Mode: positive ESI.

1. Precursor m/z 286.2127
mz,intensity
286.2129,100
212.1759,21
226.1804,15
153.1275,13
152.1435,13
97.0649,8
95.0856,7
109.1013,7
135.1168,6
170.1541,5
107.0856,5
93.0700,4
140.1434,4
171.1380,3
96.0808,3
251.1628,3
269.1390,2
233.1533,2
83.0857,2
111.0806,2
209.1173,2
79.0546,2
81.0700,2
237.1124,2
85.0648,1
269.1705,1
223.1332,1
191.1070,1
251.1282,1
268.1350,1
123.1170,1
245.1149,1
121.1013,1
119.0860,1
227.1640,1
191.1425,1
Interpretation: Tentative composition C14H28N3O3+. (p = 0.80). It comes off at 7.2 min.
Annotated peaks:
79.0546 C6H7+
81.0700 C6H9+
83.0857 C6H11+
85.0648 C5H9O+
93.0700 C7H9+
95.0856 C7H11+
96.0808 C6H10N+
97.0649 C6H9O+
107.0856 C8H11+
109.1013 C8H13+
111.0806 C7H11O+
119.0860 C9H11+
121.1013 C9H13+
123.1170 C9H15+
135.1168 C10H15+
140.1434 C9H18N+
152.1435 C10H18N+
153.1275 C10H17O+
170.1541 C10H20NO+
171.1380 C10H19O2+
191.1425 C13H19O+ (CH9N3O2 lost)
212.1759 C11H22N3O+ (C3H6O2 lost)
226.1804 C13H24NO2+ (CH4N2O lost)
227.1640 C13H23O3+ (CH5N3 lost)
286.2129 C14H28N3O3+ (precursor)

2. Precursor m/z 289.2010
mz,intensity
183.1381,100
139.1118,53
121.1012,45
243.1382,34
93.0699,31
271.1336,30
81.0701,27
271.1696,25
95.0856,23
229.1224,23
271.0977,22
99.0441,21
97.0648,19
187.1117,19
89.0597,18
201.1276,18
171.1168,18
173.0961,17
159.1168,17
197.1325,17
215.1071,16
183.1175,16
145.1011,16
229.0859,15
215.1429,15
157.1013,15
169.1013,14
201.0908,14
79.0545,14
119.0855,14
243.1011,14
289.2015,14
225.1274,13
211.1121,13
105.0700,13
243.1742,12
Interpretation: Tentative composition C15H29O5+. (p = 0.75). It comes off at 6.5 min.
Candidates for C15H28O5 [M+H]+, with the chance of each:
C=CCCCCCCC(=O)OCCOCCOCCO (in silico): 12%
none of these: 88%
Annotated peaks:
79.0545 C6H7+
81.0701 C6H9+
89.0597 C4H9O2+
93.0699 C7H9+
95.0856 C7H11+
97.0648 C6H9O+
99.0441 C5H7O2+
105.0700 C8H9+
119.0855 C9H11+
121.1012 C9H13+
139.1118 C9H15O+
157.1013 C12H13+
159.1168 C12H15+
171.1168 C13H15+
173.0961 C12H13O+
183.1381 C11H19O2+
187.1117 C13H15O+
201.1276 C14H17O+ (CH12O4 lost)
289.2015 C15H29O5+ (precursor)

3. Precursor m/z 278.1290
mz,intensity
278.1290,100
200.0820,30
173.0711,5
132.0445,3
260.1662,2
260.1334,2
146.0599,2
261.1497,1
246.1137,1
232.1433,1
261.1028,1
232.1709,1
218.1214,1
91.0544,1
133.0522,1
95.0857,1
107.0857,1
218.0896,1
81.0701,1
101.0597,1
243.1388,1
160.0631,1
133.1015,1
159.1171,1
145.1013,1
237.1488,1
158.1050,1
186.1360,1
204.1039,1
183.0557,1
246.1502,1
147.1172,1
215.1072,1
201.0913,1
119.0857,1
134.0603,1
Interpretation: [M+H]+ of C17H15N3O; best candidate, uncertain: Coelenteramine, Nc1ncc(-c2ccc(O)cc2)nc1Cc1ccccc1. Class: Phenols. (p = 0.60). It comes off at 7.4 min.
Candidates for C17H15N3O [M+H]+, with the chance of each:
Coelenteramine, Nc1ncc(-c2ccc(O)cc2)nc1Cc1ccccc1: 60%
none of these: 40%
Annotated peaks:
132.0445 C8H6NO+
146.0599 C9H8NO+
173.0711 C10H9N2O+
200.0820 C11H10N3O+ (C6H6 lost)
261.1028 C17H13N2O+ (NH3 lost)
278.1290 C17H16N3O+ (precursor)

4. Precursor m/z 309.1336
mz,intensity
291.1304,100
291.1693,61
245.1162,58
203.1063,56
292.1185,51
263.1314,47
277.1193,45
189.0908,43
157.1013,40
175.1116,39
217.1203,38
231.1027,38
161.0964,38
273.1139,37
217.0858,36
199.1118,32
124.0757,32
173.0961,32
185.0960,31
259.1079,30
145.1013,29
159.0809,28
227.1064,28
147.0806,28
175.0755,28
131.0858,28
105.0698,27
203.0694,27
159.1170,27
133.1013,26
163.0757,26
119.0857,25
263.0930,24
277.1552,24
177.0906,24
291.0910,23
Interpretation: C16H21O6+; most likely C16H20O6 as [M+H]+. No structure assigned. (p = 0.79). It comes off at 4.1 min.
Candidates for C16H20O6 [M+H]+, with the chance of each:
Cornexistin, CC=C1CC2=C(C(=O)OC2=O)C(CCC)C(O)C(=O)CC1O: 34%
CC12CCC(O)C3(C)C(=O)OC(C(O)C4COC(=O)C=C41)C23 (in silico): 3%
none of these: 63%
Annotated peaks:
105.0698 C8H9+
119.0857 C9H11+
131.0858 C10H11+
133.1013 C10H13+
147.0806 C10H11O+
157.1013 C12H13+
159.0809 C11H11O+
159.1170 C12H15+
161.0964 C11H13O+
163.0757 C10H11O2+
173.0961 C12H13O+
175.0755 C11H11O2+
175.1116 C12H15O+
177.0906 C11H13O2+
185.0960 C13H13O+
189.0908 C12H13O2+
199.1118 C14H15O+
203.1063 C13H15O2+
217.0858 C13H13O3+ (C3H8O3 lost)
227.1064 C15H15O2+ (CH6O4 lost)
231.1027 C14H15O3+ (C2H6O3 lost)

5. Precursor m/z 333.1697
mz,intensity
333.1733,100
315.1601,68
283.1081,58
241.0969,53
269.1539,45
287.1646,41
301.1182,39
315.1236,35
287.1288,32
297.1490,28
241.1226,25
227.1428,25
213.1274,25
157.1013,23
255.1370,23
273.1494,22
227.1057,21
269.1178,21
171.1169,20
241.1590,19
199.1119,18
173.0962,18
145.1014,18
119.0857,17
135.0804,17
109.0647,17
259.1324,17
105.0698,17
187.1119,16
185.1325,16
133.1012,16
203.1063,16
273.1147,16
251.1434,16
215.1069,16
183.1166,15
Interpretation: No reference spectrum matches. Formula: undetermined. Mass differences fit H2O to 315.1601, CH2O2 to 287.1646, C2H6O to 287.1288, CH2O2 + H2O to 269.1539. By mass alone: 171.1169 C13H15+, 157.1013 C12H13+, 135.0804 C9H11O+, 133.1012 C10H13+, 119.0857 C9H11+, 109.0647 C7H9O+, 105.0698 C8H9+. It comes off at 5.8 min.

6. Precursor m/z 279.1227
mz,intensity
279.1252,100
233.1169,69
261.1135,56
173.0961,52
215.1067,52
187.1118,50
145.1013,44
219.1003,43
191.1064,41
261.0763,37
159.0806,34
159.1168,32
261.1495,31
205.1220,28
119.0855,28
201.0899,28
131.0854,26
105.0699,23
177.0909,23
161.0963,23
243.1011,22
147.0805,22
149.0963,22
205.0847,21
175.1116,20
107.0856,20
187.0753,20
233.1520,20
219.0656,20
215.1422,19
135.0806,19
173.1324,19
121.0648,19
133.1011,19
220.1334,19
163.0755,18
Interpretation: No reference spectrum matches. Formula: undetermined. Mass differences fit 2 H2O to 243.1011, CH2O2 to 233.1169, CH2O2 + H2O to 215.1067, C2H2O3 to 205.1220. By mass alone: 173.1324 C13H17+, 159.1168 C12H15+, 149.0963 C10H13O+, 135.0806 C9H11O+, 133.1011 C10H13+, 131.0854 C10H11+, 121.0648 C8H9O+, 119.0855 C9H11+, 107.0856 C8H11+, 105.0699 C8H9+. It comes off at 5.0 min.

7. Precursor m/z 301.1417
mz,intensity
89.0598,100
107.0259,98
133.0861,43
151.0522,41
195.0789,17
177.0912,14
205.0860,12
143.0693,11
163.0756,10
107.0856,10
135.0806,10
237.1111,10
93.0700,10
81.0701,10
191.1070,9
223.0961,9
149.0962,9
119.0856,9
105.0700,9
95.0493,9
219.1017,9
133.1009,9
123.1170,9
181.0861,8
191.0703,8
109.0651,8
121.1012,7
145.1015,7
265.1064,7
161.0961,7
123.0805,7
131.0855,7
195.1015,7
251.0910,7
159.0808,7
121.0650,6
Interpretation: C12H26ClO6+; most likely C12H25ClO6 as [M+H]+. No structure assigned. A better scan would help confirm this. (p = 0.85). It comes off at 4.5 min.
Candidates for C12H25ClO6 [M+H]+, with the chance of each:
OCCOCCOCCOCCOCCOCCCl: 39%
none of these: 61%
Annotated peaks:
81.0701 C6H9+
89.0598 C4H9O2+
93.0700 C7H9+
95.0493 C6H7O+
105.0700 C8H9+
107.0259 C4H8ClO+
107.0856 C8H11+
109.0651 C7H9O+
119.0856 C9H11+
121.0650 C8H9O+
121.1012 C9H13+
123.0805 C8H11O+
123.1170 C9H15+
131.0855 C10H11+
133.0861 C6H13O3+
133.1009 C10H13+
135.0806 C9H11O+
149.0962 C10H13O+
151.0522 C6H12ClO2+
161.0961 C11H13O+
195.0789 C8H16ClO3+

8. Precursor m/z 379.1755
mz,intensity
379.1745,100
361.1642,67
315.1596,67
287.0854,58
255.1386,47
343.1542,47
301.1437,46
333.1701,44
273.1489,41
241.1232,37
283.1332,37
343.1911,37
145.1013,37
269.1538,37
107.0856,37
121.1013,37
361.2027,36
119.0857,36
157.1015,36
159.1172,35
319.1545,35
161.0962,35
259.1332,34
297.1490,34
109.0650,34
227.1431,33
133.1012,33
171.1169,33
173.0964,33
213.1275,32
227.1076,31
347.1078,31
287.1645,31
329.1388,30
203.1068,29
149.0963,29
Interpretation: C20H27O7+; most likely C20H26O7 as [M+H]+. No structure assigned. (p = 0.87). It comes off at 7.2 min.
Annotated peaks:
107.0856 C8H11+
109.0650 C7H9O+
119.0857 C9H11+
121.1013 C9H13+
133.1012 C10H13+
149.0963 C10H13O+
157.1015 C12H13+
159.1172 C12H15+
161.0962 C11H13O+
171.1169 C13H15+
173.0964 C12H13O+
203.1068 C13H15O2+
213.1275 C15H17O+
227.1076 C15H15O2+
227.1431 C16H19O+
241.1232 C16H17O2+
255.1386 C17H19O2+
259.1332 C16H19O3+
269.1538 C18H21O2+
273.1489 C17H21O3+
283.1332 C18H19O3+ (C2H8O4 lost)
287.1645 C18H23O3+ (C2H4O4 lost)
297.1490 C19H21O3+ (CH6O4 lost)
301.1437 C18H21O4+ (C2H6O3 lost)
315.1596 C19H23O4+ (CH2O2 + H2O lost)
319.1545 C18H23O5+ (C2H4O2 lost)
329.1388 C19H21O5+ (CH6O2 lost)
333.1701 C19H25O5+ (CH2O2 lost)
343.1542 C20H23O5+ (2 H2O lost)
361.1642 C20H25O6+ (H2O lost)
379.1745 C20H27O7+ (precursor)

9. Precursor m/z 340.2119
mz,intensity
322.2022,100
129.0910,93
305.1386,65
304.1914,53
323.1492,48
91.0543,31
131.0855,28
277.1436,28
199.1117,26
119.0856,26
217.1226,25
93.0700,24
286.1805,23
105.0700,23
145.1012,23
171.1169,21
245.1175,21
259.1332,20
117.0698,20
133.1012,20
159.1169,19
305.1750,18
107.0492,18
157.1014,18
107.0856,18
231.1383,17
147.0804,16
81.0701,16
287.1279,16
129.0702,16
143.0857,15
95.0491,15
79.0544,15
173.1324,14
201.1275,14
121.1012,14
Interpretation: C18H30NO5+; most likely C18H29NO5 as [M+H]+. No structure assigned. (p = 0.85). It comes off at 6.3 min.
Annotated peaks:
79.0544 C6H7+
81.0701 C6H9+
91.0543 C7H7+
93.0700 C7H9+
95.0491 C6H7O+
105.0700 C8H9+
107.0492 C7H7O+
107.0856 C8H11+
117.0698 C9H9+
119.0856 C9H11+
121.1012 C9H13+
129.0702 C10H9+
129.0910 C7H13O2+
131.0855 C10H11+
133.1012 C10H13+
143.0857 C11H11+
147.0804 C10H11O+
157.1014 C12H13+
159.1169 C12H15+
171.1169 C13H15+
173.1324 C13H17+
231.1383 C15H19O2+
245.1175 C15H17O3+ (C3H13NO2 lost)
259.1332 C16H19O3+ (C2H11NO2 lost)
277.1436 C16H21O4+ (C2H9NO lost)
286.1805 C18H24NO2+ (3 H2O lost)
304.1914 C18H26NO3+ (2 H2O lost)
305.1750 C18H25O4+ (H2O + NH3 lost)
322.2022 C18H28NO4+ (H2O lost)

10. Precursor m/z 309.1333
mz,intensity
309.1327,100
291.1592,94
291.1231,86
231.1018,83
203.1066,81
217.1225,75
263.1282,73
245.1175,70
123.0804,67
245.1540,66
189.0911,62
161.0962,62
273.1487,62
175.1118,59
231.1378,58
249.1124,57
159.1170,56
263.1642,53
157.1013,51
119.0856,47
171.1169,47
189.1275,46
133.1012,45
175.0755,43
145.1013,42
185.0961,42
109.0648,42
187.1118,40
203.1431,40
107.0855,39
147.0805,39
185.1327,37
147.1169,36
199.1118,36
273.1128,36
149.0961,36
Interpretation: C16H21O6+; most likely C16H20O6 as [M+H]+. No structure assigned. (p = 0.80). It comes off at 6.2 min.
Annotated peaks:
107.0855 C8H11+
109.0648 C7H9O+
119.0856 C9H11+
123.0804 C8H11O+
133.1012 C10H13+
147.0805 C10H11O+
147.1169 C11H15+
149.0961 C10H13O+
157.1013 C12H13+
159.1170 C12H15+
161.0962 C11H13O+
171.1169 C13H15+
175.0755 C11H11O2+
175.1118 C12H15O+
185.0961 C13H13O+
185.1327 C14H17+
187.1118 C13H15O+
189.0911 C12H13O2+
189.1275 C13H17O+
199.1118 C14H15O+
203.1066 C13H15O2+
203.1431 C14H19O+
217.1225 C14H17O2+ (C2H4O4 lost)
231.1018 C14H15O3+ (C2H6O3 lost)
231.1378 C15H19O2+ (CH2O4 lost)
245.1175 C15H17O3+ (CH2O2 + H2O lost)
249.1124 C14H17O4+ (C2H4O2 lost)
263.1282 C15H19O4+ (CH2O2 lost)
273.1128 C16H17O4+ (2 H2O lost)
291.1231 C16H19O5+ (H2O lost)
309.1327 C16H21O6+ (precursor)

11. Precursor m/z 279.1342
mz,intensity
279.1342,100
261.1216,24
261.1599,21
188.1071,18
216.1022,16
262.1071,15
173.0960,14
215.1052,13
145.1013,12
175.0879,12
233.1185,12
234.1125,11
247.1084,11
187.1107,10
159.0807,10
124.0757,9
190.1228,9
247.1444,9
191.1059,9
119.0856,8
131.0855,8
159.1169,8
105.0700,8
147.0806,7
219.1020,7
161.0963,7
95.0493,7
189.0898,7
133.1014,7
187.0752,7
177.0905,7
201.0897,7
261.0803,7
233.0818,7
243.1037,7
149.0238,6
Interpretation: Tentative composition C14H19N2O4+. (p = 0.90). It comes off at 3.8 min.
Annotated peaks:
95.0493 C6H7O+
105.0700 C8H9+
119.0856 C9H11+
124.0757 C7H10NO+
131.0855 C10H11+
133.1014 C10H13+
147.0806 C10H11O+
149.0238 C8H5O3+
159.0807 C11H11O+
159.1169 C12H15+
161.0963 C11H13O+
173.0960 C12H13O+
177.0905 C11H13O2+
187.0752 C12H11O2+ (C2H8N2O2 lost)
188.1071 C12H14NO+ (C2H5NO3 lost)
190.1228 C12H16NO+ (C2H3NO3 lost)
191.1059 C12H15O2+ (C2H4N2O2 lost)
216.1022 C13H14NO2+ (CH5NO2 lost)
219.1020 C13H15O3+ (CH4N2O lost)
233.0818 C13H13O4+ (CH6N2 lost)
234.1125 C13H16NO3+ (CH3NO lost)
247.1084 C13H15N2O3+ (CH4O lost)
262.1071 C14H16NO4+ (NH3 lost)
279.1342 C14H19N2O4+ (precursor)

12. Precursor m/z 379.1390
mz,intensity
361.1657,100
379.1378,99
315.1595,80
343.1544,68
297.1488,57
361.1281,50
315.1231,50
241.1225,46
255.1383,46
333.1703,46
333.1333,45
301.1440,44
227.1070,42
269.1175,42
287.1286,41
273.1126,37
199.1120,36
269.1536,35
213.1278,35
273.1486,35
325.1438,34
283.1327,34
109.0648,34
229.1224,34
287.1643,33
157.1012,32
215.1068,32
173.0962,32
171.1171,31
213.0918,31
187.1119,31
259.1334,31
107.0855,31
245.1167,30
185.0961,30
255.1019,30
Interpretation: Ion formula C19H23O8+; adduct and structure open. (p = 0.98). It comes off at 5.5 min.
Annotated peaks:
107.0855 C8H11+
109.0648 C7H9O+
157.1012 C12H13+
171.1171 C13H15+
173.0962 C12H13O+
185.0961 C13H13O+
187.1119 C13H15O+
199.1120 C14H15O+
213.0918 C14H13O2+
213.1278 C15H17O+
215.1068 C14H15O2+
227.1070 C15H15O2+
229.1224 C15H17O2+
241.1225 C16H17O2+
245.1167 C15H17O3+
255.1019 C16H15O3+
255.1383 C17H19O2+
259.1334 C16H19O3+
269.1175 C17H17O3+
273.1126 C16H17O4+
273.1486 C17H21O3+
283.1327 C18H19O3+ (CH4O5 lost)
287.1286 C17H19O4+ (C2H4O4 lost)
301.1440 C18H21O4+ (CH2O4 lost)
315.1231 C18H19O5+ (CH2O2 + H2O lost)
333.1333 C18H21O6+ (CH2O2 lost)
361.1281 C19H21O7+ (H2O lost)
379.1378 C19H23O8+ (precursor)

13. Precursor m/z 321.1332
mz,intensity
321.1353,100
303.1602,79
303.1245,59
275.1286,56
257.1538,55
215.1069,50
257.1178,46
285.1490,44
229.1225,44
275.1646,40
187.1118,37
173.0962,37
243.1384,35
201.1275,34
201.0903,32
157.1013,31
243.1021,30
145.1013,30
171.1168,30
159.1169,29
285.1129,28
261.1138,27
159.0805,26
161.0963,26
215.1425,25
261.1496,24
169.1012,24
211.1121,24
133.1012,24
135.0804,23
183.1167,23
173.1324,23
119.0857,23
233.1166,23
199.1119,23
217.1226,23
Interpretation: C17H21O6+; most likely C17H20O6 as [M+H]+. No structure assigned. (p = 0.88). It comes off at 5.4 min.
Annotated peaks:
119.0857 C9H11+
133.1012 C10H13+
135.0804 C9H11O+
157.1013 C12H13+
159.0805 C11H11O+
159.1169 C12H15+
161.0963 C11H13O+
169.1012 C13H13+
171.1168 C13H15+
173.0962 C12H13O+
173.1324 C13H17+
183.1167 C14H15+
187.1118 C13H15O+
199.1119 C14H15O+
201.0903 C13H13O2+
201.1275 C14H17O+
211.1121 C15H15O+
215.1069 C14H15O2+
215.1425 C15H19O+
217.1226 C14H17O2+
229.1225 C15H17O2+ (C2H4O4 lost)
233.1166 C14H17O3+ (C3H4O3 lost)
243.1021 C15H15O3+ (C2H6O3 lost)
243.1384 C16H19O2+ (CH2O4 lost)
257.1178 C16H17O3+ (CH2O2 + H2O lost)
275.1286 C16H19O4+ (CH2O2 lost)
285.1129 C17H17O4+ (2 H2O lost)
321.1353 C17H21O6+ (precursor)

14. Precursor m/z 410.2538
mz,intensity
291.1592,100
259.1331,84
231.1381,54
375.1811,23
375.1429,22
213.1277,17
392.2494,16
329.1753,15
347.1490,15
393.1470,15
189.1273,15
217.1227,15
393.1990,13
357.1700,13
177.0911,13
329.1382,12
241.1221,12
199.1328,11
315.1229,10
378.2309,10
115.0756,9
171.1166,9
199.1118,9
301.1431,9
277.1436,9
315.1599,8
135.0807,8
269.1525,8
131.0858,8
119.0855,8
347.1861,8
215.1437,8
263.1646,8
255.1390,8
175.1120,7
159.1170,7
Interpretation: Tentative composition C22H36NO6+. This spectrum alone may not be enough to confirm it. (p = 0.62). It comes off at 6.4 min.
Annotated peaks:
115.0756 C6H11O2+
119.0855 C9H11+
131.0858 C10H11+
135.0807 C9H11O+
159.1170 C12H15+
171.1166 C13H15+
175.1120 C12H15O+
177.0911 C11H13O2+
189.1273 C13H17O+
199.1118 C14H15O+
199.1328 C11H19O3+
213.1277 C15H17O+
215.1437 C15H19O+
217.1227 C14H17O2+
231.1381 C15H19O2+
263.1646 C16H23O3+
277.1436 C16H21O4+
291.1592 C17H23O4+
315.1599 C19H23O4+ (C3H13NO2 lost)
329.1753 C20H25O4+ (C2H11NO2 lost)
347.1861 C20H27O5+ (C2H9NO lost)

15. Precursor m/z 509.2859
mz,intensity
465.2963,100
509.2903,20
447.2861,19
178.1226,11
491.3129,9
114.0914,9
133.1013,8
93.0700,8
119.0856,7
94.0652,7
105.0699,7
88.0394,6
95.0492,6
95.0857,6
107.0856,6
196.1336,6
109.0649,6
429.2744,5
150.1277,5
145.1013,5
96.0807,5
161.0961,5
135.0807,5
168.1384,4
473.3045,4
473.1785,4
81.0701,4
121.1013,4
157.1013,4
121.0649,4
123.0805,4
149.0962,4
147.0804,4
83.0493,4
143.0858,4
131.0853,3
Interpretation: Tentative composition C26H41N2O8+. (p = 0.65). It comes off at 5.3 min.
Annotated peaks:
81.0701 C6H9+
88.0394 C3H6NO2+
93.0700 C7H9+
94.0652 C6H8N+
95.0492 C6H7O+
95.0857 C7H11+
96.0807 C6H10N+
105.0699 C8H9+
107.0856 C8H11+
109.0649 C7H9O+
114.0914 C6H12NO+
119.0856 C9H11+
121.0649 C8H9O+
121.1013 C9H13+
133.1013 C10H13+
135.0807 C9H11O+
150.1277 C10H16N+
157.1013 C12H13+
161.0961 C11H13O+
168.1384 C10H18NO+
178.1226 C11H16NO+
196.1336 C11H18NO2+
429.2744 C25H37N2O4+ (CH4O4 lost)
447.2861 C25H39N2O5+ (CH2O3 lost)
465.2963 C25H41N2O6+ (CO2 lost)
509.2903 C26H41N2O8+ (precursor)

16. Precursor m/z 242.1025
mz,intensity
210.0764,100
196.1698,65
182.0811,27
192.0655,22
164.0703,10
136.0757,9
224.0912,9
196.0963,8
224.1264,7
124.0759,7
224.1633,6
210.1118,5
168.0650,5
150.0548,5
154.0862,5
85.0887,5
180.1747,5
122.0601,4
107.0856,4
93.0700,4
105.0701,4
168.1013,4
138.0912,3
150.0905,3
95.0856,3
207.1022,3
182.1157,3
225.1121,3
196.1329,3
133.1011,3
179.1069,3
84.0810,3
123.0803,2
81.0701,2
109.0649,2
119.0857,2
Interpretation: C11H16NO5+; most likely C11H15NO5 as [M+H]+. No structure assigned. (p = 0.85). It comes off at 3.8 min.
Annotated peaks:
93.0700 C7H9+
107.0856 C8H11+
122.0601 C7H8NO+
124.0759 C7H10NO+
136.0757 C8H10NO+
150.0548 C8H8NO2+ (C3H8O3 lost)
154.0862 C8H12NO2+ (C3H4O3 lost)
164.0703 C9H10NO2+ (C2H6O3 lost)
168.0650 C8H10NO3+ (C3H6O2 lost)
182.0811 C9H12NO3+ (C2H4O2 lost)
192.0655 C10H10NO3+ (CH6O2 lost)
196.0963 C10H14NO3+ (CH2O2 lost)
210.0764 C10H12NO4+ (CH4O lost)
224.0912 C11H14NO4+ (H2O lost)

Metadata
Source given for the study: environmental samples
MS platform: Q Exactive
Material: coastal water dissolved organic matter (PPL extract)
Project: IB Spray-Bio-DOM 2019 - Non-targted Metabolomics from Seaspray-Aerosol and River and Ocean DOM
